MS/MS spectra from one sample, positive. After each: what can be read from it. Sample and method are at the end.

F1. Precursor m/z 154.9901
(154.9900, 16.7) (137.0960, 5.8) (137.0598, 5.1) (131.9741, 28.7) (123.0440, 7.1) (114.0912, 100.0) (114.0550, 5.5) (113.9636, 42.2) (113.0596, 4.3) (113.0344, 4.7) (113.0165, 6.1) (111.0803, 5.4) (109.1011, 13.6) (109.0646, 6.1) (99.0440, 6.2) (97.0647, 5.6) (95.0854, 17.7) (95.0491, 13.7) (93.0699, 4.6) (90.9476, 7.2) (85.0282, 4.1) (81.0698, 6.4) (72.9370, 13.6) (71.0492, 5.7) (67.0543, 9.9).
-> Likely iron adduct ion: FeC4H7N2O+. A better scan would help confirm this. It comes off at 5.4 min.

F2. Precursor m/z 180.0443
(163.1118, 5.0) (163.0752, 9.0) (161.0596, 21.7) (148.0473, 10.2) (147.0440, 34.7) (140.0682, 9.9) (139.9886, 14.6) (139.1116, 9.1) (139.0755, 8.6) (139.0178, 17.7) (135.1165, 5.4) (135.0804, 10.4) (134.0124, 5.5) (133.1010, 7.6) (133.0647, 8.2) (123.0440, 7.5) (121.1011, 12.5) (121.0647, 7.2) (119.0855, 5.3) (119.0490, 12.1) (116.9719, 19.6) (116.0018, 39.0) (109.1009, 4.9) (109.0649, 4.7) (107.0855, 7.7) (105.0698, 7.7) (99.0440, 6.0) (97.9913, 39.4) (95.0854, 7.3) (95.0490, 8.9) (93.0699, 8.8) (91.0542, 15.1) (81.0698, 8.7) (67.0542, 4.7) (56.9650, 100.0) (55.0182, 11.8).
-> Small ions: 105.0698 C8H9+, 55.0182 C3H3O+. No confident formula. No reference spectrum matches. It comes off at 5.4 min.

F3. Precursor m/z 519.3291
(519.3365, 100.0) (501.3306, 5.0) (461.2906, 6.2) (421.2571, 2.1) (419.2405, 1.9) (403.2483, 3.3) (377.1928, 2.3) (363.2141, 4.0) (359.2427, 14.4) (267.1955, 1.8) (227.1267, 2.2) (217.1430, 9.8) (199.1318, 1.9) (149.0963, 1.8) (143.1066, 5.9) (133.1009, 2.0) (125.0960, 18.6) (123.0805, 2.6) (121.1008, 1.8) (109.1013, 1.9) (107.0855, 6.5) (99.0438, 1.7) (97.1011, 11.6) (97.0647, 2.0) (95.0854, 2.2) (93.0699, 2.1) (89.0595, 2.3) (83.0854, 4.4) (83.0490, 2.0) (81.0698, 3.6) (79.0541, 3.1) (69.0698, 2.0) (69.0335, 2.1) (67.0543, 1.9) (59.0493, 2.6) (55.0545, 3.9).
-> Small ions: 149.0963 C10H13O+, 143.1066 C8H15O2+, 133.1009 C10H13+, 125.0960 C8H13O+, 123.0805 C8H11O+, 121.1008 C9H13+, 109.1013 C8H13+, 107.0855 C8H11+, 99.0438 C5H7O2+, 97.1011 C7H13+, 97.0647 C6H9O+, 95.0854 C7H11+, 93.0699 C7H9+, 89.0595 C4H9O2+, 83.0854 C6H11+, 83.0490 C5H7O+, 81.0698 C6H9+, 79.0541 C6H7+, 69.0698 C5H9+, 69.0335 C4H5O+, 67.0543 C5H7+, 59.0493 C3H7O+, 55.0545 C4H7+. Ranked ion formulas (unconfirmed): C28H48NaO7+ (88% of fragment height). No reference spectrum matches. It comes off at 5.4 min.

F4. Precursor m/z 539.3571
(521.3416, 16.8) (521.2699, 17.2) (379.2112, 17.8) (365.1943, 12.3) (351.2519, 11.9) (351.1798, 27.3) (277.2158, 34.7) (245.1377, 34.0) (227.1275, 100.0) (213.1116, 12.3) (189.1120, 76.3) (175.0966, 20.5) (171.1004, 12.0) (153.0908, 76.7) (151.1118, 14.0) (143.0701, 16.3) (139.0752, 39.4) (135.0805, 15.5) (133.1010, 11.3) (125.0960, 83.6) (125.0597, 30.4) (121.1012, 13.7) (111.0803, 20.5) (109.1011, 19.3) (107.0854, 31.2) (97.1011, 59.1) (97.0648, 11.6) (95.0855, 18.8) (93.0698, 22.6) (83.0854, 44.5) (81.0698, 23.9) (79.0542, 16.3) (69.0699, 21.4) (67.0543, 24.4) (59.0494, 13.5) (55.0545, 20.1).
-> Best ion formula, uncertain: C30H51O8+. A better scan would help confirm this. It comes off at 5.4 min.
Peak formulas, by exact mass: 379.2112 = C21H31O6+ (C9H20O2 lost); 351.2519 = C21H35O4+ (C9H16O4 lost); 351.1798 = C19H27O6+ (C11H24O2 lost); 277.2158 = C18H29O2+; 245.1377 = C12H21O5+; 227.1275 = C12H19O4+; 213.1116 = C11H17O4+; 189.1120 = C9H17O4+; 175.0966 = C8H15O4+; 171.1004 = C9H15O3+; 153.0908 = C9H13O2+; 151.1118 = C10H15O+; 143.0701 = C7H11O3+; 139.0752 = C8H11O2+; 135.0805 = C9H11O+; 133.1010 = C10H13+; 125.0960 = C8H13O+; 125.0597 = C7H9O2+; 121.1012 = C9H13+; 111.0803 = C7H11O+; 109.1011 = C8H13+; 107.0854 = C8H11+; 97.1011 = C7H13+; 97.0648 = C6H9O+; 95.0855 = C7H11+; 93.0698 = C7H9+; 83.0854 = C6H11+; 81.0698 = C6H9+; 79.0542 = C6H7+; 69.0699 = C5H9+; 67.0543 = C5H7+; 59.0494 = C3H7O+; 55.0545 = C4H7+

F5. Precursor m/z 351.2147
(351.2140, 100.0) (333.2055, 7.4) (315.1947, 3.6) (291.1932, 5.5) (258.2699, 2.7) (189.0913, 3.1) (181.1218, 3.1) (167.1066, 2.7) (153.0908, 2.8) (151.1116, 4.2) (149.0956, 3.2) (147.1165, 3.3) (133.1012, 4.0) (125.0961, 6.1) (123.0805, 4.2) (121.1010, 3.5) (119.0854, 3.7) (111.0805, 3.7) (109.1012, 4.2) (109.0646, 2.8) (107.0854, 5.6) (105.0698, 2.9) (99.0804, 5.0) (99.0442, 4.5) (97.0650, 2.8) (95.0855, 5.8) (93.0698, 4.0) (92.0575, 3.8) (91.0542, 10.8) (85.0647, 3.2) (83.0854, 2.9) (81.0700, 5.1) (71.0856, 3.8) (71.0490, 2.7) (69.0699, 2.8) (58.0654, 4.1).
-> C18H32NaO5+; most likely C18H32O5 as [M+Na]+. No structure assigned. Another ion of the same compound would help confirm this. It comes off at 5.4 min.
Peak formulas, by exact mass: 351.2140 = C18H32NaO5+ (precursor); 291.1932 = C16H28NaO3+ (C2H4O2 lost); 189.0913 = C12H13O2+ (C6H19NaO3 lost); 181.1218 = C11H17O2+ (C7H15NaO3 lost); 167.1066 = C10H15O2+ (C8H17NaO3 lost); 153.0908 = C9H13O2+ (C9H19NaO3 lost); 151.1116 = C10H15O+; 149.0956 = C10H13O+; 147.1165 = C11H15+; 133.1012 = C10H13+; 125.0961 = C8H13O+; 123.0805 = C8H11O+; 121.1010 = C9H13+; 119.0854 = C9H11+; 111.0805 = C7H11O+; 109.1012 = C8H13+; 109.0646 = C7H9O+; 107.0854 = C8H11+; 105.0698 = C8H9+; 99.0804 = C6H11O+; 99.0442 = C5H7O2+; 97.0650 = C6H9O+; 95.0855 = C7H11+; 93.0698 = C7H9+; 91.0542 = C7H7+; 85.0647 = C5H9O+; 83.0854 = C6H11+; 81.0700 = C6H9+; 71.0856 = C5H11+; 71.0490 = C4H7O+; 69.0699 = C5H9+

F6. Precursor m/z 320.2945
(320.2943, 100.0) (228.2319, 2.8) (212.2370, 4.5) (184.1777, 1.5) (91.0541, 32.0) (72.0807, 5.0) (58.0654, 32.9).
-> C21H38NO+; most likely C21H38NO as [M]+. No structure assigned. Likely class: Benzene and substituted derivatives. It comes off at 5.4 min.
Possible structures for C21H38NO [M]+ (probability): 0.30 benzyl-(2-hydroxydodecyl)-dimethylazanium, CCCCCCCCCCC(O)C[N+](C)(C)Cc1ccccc1; 0.06 benzyl-(3-hydroxydodecyl)-dimethylazanium, CCCCCCCCCC(O)CC[N+](C)(C)Cc1ccccc1; 0.64 none of these
Peak formulas, by exact mass: 320.2943 = C21H38NO+ (precursor); 228.2319 = C14H30NO+ (C7H8 lost); 212.2370 = C14H30N+ (C7H8O lost); 91.0541 = C7H7+; 72.0807 = C4H10N+; 58.0654 = C3H8N+

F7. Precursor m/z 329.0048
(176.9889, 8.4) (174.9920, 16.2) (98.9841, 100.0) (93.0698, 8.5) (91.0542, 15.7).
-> Small ions: 93.0698 C7H9+, 91.0542 C7H7+. No confident formula. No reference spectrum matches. It comes off at 5.4 min.

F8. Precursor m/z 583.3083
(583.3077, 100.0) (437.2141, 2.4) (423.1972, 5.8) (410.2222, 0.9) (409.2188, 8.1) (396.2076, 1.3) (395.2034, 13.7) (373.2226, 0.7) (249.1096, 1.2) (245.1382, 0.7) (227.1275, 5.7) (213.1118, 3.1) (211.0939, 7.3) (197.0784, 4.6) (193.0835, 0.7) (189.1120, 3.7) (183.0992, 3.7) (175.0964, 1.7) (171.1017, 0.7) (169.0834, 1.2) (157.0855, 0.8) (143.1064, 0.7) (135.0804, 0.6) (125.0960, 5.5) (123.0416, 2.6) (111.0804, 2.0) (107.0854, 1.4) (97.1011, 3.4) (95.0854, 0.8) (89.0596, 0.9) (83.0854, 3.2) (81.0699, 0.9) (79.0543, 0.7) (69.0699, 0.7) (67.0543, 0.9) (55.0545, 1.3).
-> Best ion formula, uncertain: C28H48NaO11+. It comes off at 5.5 min.
Peak formulas, by exact mass: 583.3077 = C28H48NaO11+ (precursor); 437.2141 = C21H34NaO8+ (C7H14O3 lost); 409.2188 = C20H34NaO7+ (C8H14O4 lost); 395.2034 = C19H32NaO7+ (C9H16O4 lost); 373.2226 = C19H33O7+; 249.1096 = C12H18NaO4+; 245.1382 = C12H21O5+; 227.1275 = C12H19O4+; 213.1118 = C11H17O4+; 211.0939 = C9H16NaO4+; 197.0784 = C8H14NaO4+; 193.0835 = C9H14NaO3+; 189.1120 = C9H17O4+; 183.0992 = C8H16NaO3+; 175.0964 = C8H15O4+; 171.1017 = C9H15O3+; 169.0834 = C7H14NaO3+; 157.0855 = C8H13O3+; 143.1064 = C8H15O2+; 135.0804 = C9H11O+; 125.0960 = C8H13O+; 123.0416 = C5H8NaO2+; 111.0804 = C7H11O+; 107.0854 = C8H11+; 97.1011 = C7H13+; 95.0854 = C7H11+; 89.0596 = C4H9O2+; 83.0854 = C6H11+; 81.0699 = C6H9+; 79.0543 = C6H7+; 69.0699 = C5H9+; 67.0543 = C5H7+; 55.0545 = C4H7+

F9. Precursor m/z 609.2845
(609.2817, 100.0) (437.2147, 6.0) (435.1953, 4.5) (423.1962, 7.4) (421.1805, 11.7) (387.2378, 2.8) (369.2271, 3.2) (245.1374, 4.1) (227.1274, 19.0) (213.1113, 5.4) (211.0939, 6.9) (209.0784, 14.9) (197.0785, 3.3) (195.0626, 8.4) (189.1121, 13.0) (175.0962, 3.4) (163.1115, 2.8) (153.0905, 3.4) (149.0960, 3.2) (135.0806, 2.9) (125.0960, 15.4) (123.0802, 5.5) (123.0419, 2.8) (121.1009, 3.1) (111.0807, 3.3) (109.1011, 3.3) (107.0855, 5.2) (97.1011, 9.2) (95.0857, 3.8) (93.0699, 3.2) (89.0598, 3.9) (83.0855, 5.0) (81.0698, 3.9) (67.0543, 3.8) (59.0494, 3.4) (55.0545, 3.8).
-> Small ions: 163.1115 C11H15O+, 149.0960 C10H13O+, 135.0806 C9H11O+, 125.0960 C8H13O+, 123.0802 C8H11O+, 121.1009 C9H13+, 111.0807 C7H11O+, 109.1011 C8H13+, 107.0855 C8H11+, 97.1011 C7H13+, 95.0857 C7H11+, 93.0699 C7H9+, 89.0598 C4H9O2+, 83.0855 C6H11+, 81.0698 C6H9+, 67.0543 C5H7+, 59.0494 C3H7O+, 55.0545 C4H7+. No confident formula. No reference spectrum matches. It comes off at 5.5 min.

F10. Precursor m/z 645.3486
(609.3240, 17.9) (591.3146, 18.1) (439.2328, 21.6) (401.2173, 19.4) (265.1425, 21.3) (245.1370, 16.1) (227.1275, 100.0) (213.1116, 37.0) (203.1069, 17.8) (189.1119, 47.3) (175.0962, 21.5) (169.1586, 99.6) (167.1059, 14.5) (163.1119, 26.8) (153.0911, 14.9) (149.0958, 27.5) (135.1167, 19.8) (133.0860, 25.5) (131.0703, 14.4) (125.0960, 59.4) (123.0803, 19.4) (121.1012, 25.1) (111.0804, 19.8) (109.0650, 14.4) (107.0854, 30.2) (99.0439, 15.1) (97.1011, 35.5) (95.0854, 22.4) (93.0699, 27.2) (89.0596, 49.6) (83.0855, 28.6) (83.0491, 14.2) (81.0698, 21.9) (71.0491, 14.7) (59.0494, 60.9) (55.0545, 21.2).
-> Best ion formula, uncertain: C32H53O13+. Another ion of the same compound would help confirm this. It comes off at 5.5 min.
Peak formulas, by exact mass: 591.3146 = C32H47O10+ (3 H2O lost); 439.2328 = C23H35O8+; 401.2173 = C20H33O8+; 265.1425 = C15H21O4+; 227.1275 = C12H19O4+; 213.1116 = C11H17O4+; 203.1069 = C13H15O2+; 189.1119 = C9H17O4+; 175.0962 = C8H15O4+; 169.1586 = C11H21O+; 167.1059 = C10H15O2+; 163.1119 = C11H15O+; 153.0911 = C9H13O2+; 149.0958 = C10H13O+; 135.1167 = C10H15+; 133.0860 = C6H13O3+; 131.0703 = C6H11O3+; 125.0960 = C8H13O+; 123.0803 = C8H11O+; 121.1012 = C9H13+; 111.0804 = C7H11O+; 109.0650 = C7H9O+; 107.0854 = C8H11+; 99.0439 = C5H7O2+; 97.1011 = C7H13+; 95.0854 = C7H11+; 93.0699 = C7H9+; 89.0596 = C4H9O2+; 83.0855 = C6H11+; 83.0491 = C5H7O+; 81.0698 = C6H9+; 71.0491 = C4H7O+; 59.0494 = C3H7O+; 55.0545 = C4H7+

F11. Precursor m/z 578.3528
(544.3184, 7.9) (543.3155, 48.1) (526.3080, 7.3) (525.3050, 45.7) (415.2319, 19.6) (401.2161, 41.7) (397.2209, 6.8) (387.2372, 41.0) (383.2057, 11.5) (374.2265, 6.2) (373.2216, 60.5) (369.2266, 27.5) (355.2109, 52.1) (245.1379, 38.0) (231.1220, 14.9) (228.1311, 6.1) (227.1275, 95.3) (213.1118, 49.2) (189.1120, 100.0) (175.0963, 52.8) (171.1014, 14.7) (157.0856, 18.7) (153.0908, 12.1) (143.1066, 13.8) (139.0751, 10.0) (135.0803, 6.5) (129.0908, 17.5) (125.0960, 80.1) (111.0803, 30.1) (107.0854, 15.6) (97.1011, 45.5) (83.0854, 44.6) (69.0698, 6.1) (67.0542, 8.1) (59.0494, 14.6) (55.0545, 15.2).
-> Best ion formula, uncertain: C28H52NO11+. It comes off at 5.5 min.
Peak formulas, by exact mass: 543.3155 = C28H47O10+ (H2O + NH3 lost); 525.3050 = C28H45O9+ (2 H2O + NH3 lost); 415.2319 = C21H35O8+ (C7H17NO3 lost); 401.2161 = C20H33O8+ (C8H19NO3 lost); 387.2372 = C20H35O7+ (C8H17NO4 lost); 373.2216 = C19H33O7+; 369.2266 = C20H33O6+; 355.2109 = C19H31O6+; 245.1379 = C12H21O5+; 231.1220 = C11H19O5+; 227.1275 = C12H19O4+; 213.1118 = C11H17O4+; 189.1120 = C9H17O4+; 175.0963 = C8H15O4+; 171.1014 = C9H15O3+; 157.0856 = C8H13O3+; 153.0908 = C9H13O2+; 143.1066 = C8H15O2+; 139.0751 = C8H11O2+; 135.0803 = C9H11O+; 129.0908 = C7H13O2+; 125.0960 = C8H13O+; 111.0803 = C7H11O+; 107.0854 = C8H11+; 97.1011 = C7H13+; 83.0854 = C6H11+; 69.0698 = C5H9+; 67.0542 = C5H7+; 59.0494 = C3H7O+; 55.0545 = C4H7+

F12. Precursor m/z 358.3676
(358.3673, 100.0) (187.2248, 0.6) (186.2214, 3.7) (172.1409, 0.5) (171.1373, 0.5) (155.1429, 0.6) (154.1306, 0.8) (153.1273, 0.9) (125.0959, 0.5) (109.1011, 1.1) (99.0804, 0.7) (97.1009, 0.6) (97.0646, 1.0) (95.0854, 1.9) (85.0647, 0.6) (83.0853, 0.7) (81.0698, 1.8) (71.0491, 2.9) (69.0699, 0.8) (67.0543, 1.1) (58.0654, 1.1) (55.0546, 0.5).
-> Best ion formula, uncertain: C22H48NO2+. It comes off at 5.5 min.
Peak formulas, by exact mass: 358.3673 = C22H48NO2+ (precursor); 186.2214 = C12H28N+ (C10H20O2 lost); 171.1373 = C10H19O2+ (C12H29N lost); 155.1429 = C10H19O+; 153.1273 = C10H17O+; 125.0959 = C8H13O+; 109.1011 = C8H13+; 99.0804 = C6H11O+; 97.1009 = C7H13+; 97.0646 = C6H9O+; 95.0854 = C7H11+; 85.0647 = C5H9O+; 83.0853 = C6H11+; 81.0698 = C6H9+; 71.0491 = C4H7O+; 69.0699 = C5H9+; 67.0543 = C5H7+; 58.0654 = C3H8N+; 55.0546 = C4H7+

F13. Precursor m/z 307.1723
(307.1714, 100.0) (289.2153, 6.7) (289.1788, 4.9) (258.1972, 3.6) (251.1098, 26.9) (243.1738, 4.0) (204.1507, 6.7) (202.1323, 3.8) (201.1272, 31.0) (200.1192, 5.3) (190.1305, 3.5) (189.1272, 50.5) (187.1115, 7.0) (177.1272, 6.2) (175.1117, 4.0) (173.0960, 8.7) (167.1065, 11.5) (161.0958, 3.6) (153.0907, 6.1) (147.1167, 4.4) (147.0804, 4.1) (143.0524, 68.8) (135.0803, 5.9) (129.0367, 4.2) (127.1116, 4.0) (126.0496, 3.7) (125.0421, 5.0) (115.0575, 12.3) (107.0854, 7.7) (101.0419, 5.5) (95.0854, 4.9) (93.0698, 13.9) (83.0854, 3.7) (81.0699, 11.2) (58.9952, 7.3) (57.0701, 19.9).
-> Precursor loses C4H8 to 251.1098. Ranked ion formulas (unconfirmed): C18H27O2S+ (96% of fragment height). If C18H27O2S+: assigned ions: 251.1098 C14H19O2S+, 243.1738 C17H23O+, 201.1272 C14H17O+, 189.1272 C13H17O+, 187.1115 C13H15O+, 177.1272 C12H17O+, 175.1117 C12H15O+, 173.0960 C12H13O+, 167.1065 C10H15O2+, 161.0958 C11H13O+, 153.0907 C9H13O2+, 147.1167 C11H15+, 147.0804 C10H11O+, 143.0524 C7H11OS+, 135.0803 C9H11O+, 129.0367 C6H9OS+, 127.1116 C8H15O+, 125.0421 C7H9S+, 115.0575 C6H11S+, 107.0854 C8H11+, 101.0419 C5H9S+, 95.0854 C7H11+, 93.0698 C7H9+, 83.0854 C6H11+, 81.0699 C6H9+, 58.9952 C2H3S+, 57.0701 C4H9+. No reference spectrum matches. It comes off at 5.5 min.

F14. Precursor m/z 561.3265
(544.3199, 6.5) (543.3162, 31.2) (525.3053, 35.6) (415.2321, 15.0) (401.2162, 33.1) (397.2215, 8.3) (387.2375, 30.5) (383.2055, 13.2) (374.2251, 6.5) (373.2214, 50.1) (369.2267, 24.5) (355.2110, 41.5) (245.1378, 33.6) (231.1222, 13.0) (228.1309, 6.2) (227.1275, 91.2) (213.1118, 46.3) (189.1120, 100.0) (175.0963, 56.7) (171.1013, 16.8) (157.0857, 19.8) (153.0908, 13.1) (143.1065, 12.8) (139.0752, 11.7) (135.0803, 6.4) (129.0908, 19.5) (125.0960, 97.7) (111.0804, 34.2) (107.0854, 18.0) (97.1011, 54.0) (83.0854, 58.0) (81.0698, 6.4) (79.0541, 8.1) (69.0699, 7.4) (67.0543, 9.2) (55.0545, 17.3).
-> Best ion formula, uncertain: C28H49O11+. It comes off at 5.5 min.
Peak formulas, by exact mass: 543.3162 = C28H47O10+ (H2O lost); 525.3053 = C28H45O9+ (2 H2O lost); 415.2321 = C21H35O8+ (C7H14O3 lost); 401.2162 = C20H33O8+ (C8H16O3 lost); 397.2215 = C21H33O7+ (C7H16O4 lost); 387.2375 = C20H35O7+ (C8H14O4 lost); 383.2055 = C20H31O7+ (C8H18O4 lost); 373.2214 = C19H33O7+ (C9H16O4 lost); 369.2267 = C20H33O6+ (C8H16O5 lost); 355.2110 = C19H31O6+; 245.1378 = C12H21O5+; 231.1222 = C11H19O5+; 227.1275 = C12H19O4+; 213.1118 = C11H17O4+; 189.1120 = C9H17O4+; 175.0963 = C8H15O4+; 171.1013 = C9H15O3+; 157.0857 = C8H13O3+; 153.0908 = C9H13O2+; 143.1065 = C8H15O2+; 139.0752 = C8H11O2+; 135.0803 = C9H11O+; 129.0908 = C7H13O2+; 125.0960 = C8H13O+; 111.0804 = C7H11O+; 107.0854 = C8H11+; 97.1011 = C7H13+; 83.0854 = C6H11+; 81.0698 = C6H9+; 79.0541 = C6H7+; 69.0699 = C5H9+; 67.0543 = C5H7+; 55.0545 = C4H7+

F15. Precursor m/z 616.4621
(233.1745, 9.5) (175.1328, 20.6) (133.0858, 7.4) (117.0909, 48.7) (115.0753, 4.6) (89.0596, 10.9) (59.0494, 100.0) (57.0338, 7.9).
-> [M+NH4]+ of C30H62O11, probably PPG (10), CC(O)COC(C)COC(C)COC(C)COC(C)COC(C)COC(C)COC(C)COC(C)COC(C)CO. Likely class: Organooxygen compounds. It comes off at 5.5 min.
Possible structures for C30H62O11 [M+NH4]+ (probability): 0.79 PPG (10), CC(O)COC(C)COC(C)COC(C)COC(C)COC(C)COC(C)COC(C)COC(C)COC(C)CO; 0.06 CC(O)COC(C)COC(C)COC(C)COC(C)COCC(C)OCC(C)OCC(C)OCC(C)OCC(C)O; 0.15 none of these
Peak formulas, by exact mass: 233.1745 = C12H25O4+; 175.1328 = C9H19O3+; 133.0858 = C6H13O3+; 117.0909 = C6H13O2+; 115.0753 = C6H11O2+; 89.0596 = C4H9O2+ (piece *COC(C)CO); 59.0494 = C3H7O+; 57.0338 = C3H5O+

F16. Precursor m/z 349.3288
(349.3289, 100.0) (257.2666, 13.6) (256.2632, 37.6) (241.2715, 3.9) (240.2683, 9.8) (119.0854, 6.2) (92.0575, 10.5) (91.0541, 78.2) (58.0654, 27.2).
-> C23H42NO+; most likely C23H42NO as [M]+. No structure assigned. What was isolated is the M+1 isotope of that ion. It comes off at 5.5 min.

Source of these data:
Source given for the study: built environment
Acquired on: Q Exactive
Study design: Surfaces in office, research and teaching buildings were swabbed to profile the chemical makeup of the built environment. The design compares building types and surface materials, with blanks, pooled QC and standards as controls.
Method: C18 positive ESI Q Exactive Plus
Material: linoleum surface swab
Extract: 50% ethanol
Surface location: Floor 4 floor under water fountain
Setting: teaching building
Data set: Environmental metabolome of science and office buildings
